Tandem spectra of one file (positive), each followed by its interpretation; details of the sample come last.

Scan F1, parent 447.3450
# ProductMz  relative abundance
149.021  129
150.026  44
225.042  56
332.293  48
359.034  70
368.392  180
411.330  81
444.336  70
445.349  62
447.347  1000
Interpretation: Reads as siloxane background ion. This scan alone may not settle the call. It comes off at 6.6 min.

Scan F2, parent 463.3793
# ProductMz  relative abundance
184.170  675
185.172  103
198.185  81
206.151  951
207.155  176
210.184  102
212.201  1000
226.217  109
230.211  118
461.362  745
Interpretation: Best ion formula, uncertain: C29H51O4+. This scan alone may not settle the call. It comes off at 6.6 min.

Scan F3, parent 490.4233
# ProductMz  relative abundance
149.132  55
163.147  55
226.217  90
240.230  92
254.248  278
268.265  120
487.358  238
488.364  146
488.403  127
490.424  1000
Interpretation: Ion formula C29H57NNaO3+; adduct and structure open. This ion alone may not settle the call. It comes off at 6.7 min.

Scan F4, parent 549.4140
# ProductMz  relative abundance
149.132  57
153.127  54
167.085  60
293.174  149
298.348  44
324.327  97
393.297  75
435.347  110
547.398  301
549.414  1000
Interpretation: Best ion formula, uncertain: C31H58NaO6+. This scan alone may not settle the call. It comes off at 6.8 min.

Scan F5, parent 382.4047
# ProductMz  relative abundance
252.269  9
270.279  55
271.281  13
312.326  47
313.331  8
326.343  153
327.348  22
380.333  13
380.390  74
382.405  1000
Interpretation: Fragments: 312.326 C20H42NO+, 270.279 C17H36NO+. Ion C25H52NO+, likely [M+H]+ of C25H51NO; structure open. It comes off at 6.8 min.

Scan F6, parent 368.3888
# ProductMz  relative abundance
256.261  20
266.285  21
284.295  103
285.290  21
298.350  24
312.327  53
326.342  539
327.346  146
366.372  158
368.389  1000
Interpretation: Losses from the precursor: C3H6 to 326.342. Best ion formula, uncertain: C24H50NO+. This scan alone may not settle the call. It comes off at 6.8 min.

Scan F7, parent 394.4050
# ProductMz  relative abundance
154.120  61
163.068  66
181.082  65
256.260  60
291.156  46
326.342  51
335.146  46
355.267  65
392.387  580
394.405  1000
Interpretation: Best ion formula, uncertain: C26H52NO+. This scan alone may not settle the call. It comes off at 6.9 min.

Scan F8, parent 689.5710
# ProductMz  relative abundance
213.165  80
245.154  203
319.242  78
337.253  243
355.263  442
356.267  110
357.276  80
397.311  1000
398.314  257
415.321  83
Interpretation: Main product ions: 355.263 C24H35O2+, 337.253 C24H33O+. Ion C43H77O6+, likely [M+H]+ of C43H76O6; structure open. Some main peaks are unassigned, so the spectrum may be mixed. It comes off at 7.0 min.

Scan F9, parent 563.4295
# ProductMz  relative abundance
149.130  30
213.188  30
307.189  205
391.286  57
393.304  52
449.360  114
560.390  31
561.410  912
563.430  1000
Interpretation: Best ion formula, uncertain: C32H60NaO6+. This scan alone may not settle the call. It comes off at 7.0 min.

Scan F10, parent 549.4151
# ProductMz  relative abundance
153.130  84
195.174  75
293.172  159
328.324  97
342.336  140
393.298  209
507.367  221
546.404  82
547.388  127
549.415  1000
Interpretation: Losses from the precursor: C3H6 to 507.367. Peaks explained: 507.367 C30H51O6+, 195.174 C13H23O+. Best ion formula, uncertain: C33H57O6+. It comes off at 7.0 min.

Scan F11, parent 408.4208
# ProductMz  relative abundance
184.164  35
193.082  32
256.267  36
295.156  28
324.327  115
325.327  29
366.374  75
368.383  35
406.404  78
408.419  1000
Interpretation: Losses from the precursor: C3H6 to 366.374. Best ion formula, uncertain: C27H54NO+. It comes off at 7.1 min.

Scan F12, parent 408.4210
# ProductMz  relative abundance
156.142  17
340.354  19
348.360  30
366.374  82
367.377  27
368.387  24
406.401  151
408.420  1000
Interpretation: Losses from the precursor: C3H6 to 366.374. Best ion formula, uncertain: C27H54NO+. This scan alone may not settle the call. It comes off at 7.1 min.

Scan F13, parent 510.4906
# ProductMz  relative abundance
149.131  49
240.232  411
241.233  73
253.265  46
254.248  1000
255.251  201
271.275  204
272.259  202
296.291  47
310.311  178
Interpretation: Fragment formulas: 272.259 C16H34NO2+, 254.248 C16H32NO+, 240.232 C15H30NO+. Ion C32H64NO3+, likely [M+H]+ of C32H63NO3; structure open. It comes off at 7.1 min.

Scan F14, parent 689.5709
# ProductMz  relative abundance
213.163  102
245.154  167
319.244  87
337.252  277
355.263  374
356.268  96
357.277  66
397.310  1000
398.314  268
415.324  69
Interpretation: Main product ions: 355.263 C24H35O2+, 337.252 C24H33O+. Ion C43H77O6+, likely [M+H]+ of C43H76O6; structure open. It comes off at 7.1 min.

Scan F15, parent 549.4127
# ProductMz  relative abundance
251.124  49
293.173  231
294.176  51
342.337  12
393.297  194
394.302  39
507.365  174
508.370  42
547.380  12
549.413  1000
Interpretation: Losses from the precursor: C3H6 to 507.365. Ion C31H58NaO6+, likely [M+Na]+ of C31H58O6; structure open. It comes off at 7.2 min.

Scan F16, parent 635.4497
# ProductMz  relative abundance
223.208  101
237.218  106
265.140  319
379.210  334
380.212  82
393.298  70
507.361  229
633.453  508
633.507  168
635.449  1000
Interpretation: Fragments: 393.298 C22H42NaO4+, 379.210 C19H32NaO6+, 265.140 C13H22NaO4+, 237.218 C14H30NaO+. Ion C35H64NaO8+, likely [M+Na]+ of C35H64O8; structure open. It comes off at 7.2 min.

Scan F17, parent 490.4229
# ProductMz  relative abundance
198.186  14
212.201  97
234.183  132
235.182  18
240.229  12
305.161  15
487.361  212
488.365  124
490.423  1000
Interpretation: Ion formula C29H57NNaO3+; adduct and structure open. This ion alone may not settle the call. It comes off at 7.2 min.

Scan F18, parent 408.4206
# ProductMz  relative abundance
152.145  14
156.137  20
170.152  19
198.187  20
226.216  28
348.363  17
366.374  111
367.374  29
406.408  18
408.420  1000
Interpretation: Losses from the precursor: C3H6 to 366.374. Best ion formula, uncertain: C27H54NO+. This scan alone may not settle the call. It comes off at 7.2 min.

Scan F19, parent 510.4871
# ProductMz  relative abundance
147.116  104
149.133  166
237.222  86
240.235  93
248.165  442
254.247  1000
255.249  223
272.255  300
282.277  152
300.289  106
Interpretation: Best ion formula, uncertain: C32H64NO3+. This scan alone may not settle the call. It comes off at 7.3 min.

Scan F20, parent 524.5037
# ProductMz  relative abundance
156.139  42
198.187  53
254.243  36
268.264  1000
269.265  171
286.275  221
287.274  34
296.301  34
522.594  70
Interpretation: Ion C33H66NO3+, likely [M+H]+ of C33H65NO3; structure open. It comes off at 7.4 min.

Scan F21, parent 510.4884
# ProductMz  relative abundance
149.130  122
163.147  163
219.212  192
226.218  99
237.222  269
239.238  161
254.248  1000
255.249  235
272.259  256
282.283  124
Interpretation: Ion formula C32H64NO3+; adduct and structure open. This scan alone may not settle the call. It comes off at 7.5 min.

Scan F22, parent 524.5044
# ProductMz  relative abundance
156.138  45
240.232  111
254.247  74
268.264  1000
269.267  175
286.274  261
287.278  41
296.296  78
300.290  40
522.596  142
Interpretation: Fragment formulas: 286.274 C17H36NO2+, 268.264 C17H34NO+. Ion C33H66NO3+, likely [M+H]+ of C33H65NO3; structure open. It comes off at 7.5 min.

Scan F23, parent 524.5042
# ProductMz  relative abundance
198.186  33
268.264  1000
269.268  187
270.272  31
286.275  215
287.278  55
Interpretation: Ion formula C33H66NO3+; adduct and structure open. It comes off at 7.7 min.

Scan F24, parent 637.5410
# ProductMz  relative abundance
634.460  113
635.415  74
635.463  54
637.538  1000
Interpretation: Best ion formula, uncertain: C39H73O6+. This ion alone may not settle the call. It comes off at 8.2 min.

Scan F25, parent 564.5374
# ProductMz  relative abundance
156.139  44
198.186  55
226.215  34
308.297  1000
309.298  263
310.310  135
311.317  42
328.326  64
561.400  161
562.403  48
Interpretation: Ion formula C36H70NO3+; adduct and structure open. This scan alone may not settle the call. It comes off at 8.6 min.

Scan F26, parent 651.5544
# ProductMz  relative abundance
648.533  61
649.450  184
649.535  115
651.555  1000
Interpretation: Best ion formula, uncertain: C40H75O6+. This ion alone may not settle the call. It comes off at 8.6 min.

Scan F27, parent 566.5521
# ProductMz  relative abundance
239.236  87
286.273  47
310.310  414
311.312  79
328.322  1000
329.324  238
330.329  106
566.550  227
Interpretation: Fragment formulas: 310.310 C20H40NO+, 286.273 C17H36NO2+, 239.236 C16H31O+. Ion formula C36H72NO3+; adduct and structure open. It comes off at 8.8 min.

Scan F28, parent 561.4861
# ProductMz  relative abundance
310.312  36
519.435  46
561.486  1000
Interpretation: Best ion formula, uncertain: C34H66NaO4+. This scan alone may not settle the call. It comes off at 8.8 min.

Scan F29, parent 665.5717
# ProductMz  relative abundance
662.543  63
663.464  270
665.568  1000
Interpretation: Best ion formula, uncertain: C41H77O6+. This ion alone may not settle the call. It comes off at 9.0 min.

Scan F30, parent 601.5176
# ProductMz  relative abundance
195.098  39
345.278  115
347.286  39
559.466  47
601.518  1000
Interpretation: Ion formula C37H70NaO4+; adduct and structure open. This ion alone may not settle the call. It comes off at 9.2 min.

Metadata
MS platform: maXis
Preparation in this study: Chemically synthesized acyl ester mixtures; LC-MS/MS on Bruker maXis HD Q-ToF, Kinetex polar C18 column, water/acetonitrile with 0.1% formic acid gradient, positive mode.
Run type: standard
Method: LC-MS/MS, maXis Q-ToF, positive mode
Material: synthetic acyl ester mixture with fatty acid C16:0
Study: Synthetic mixtures of acyl esters
MassIVE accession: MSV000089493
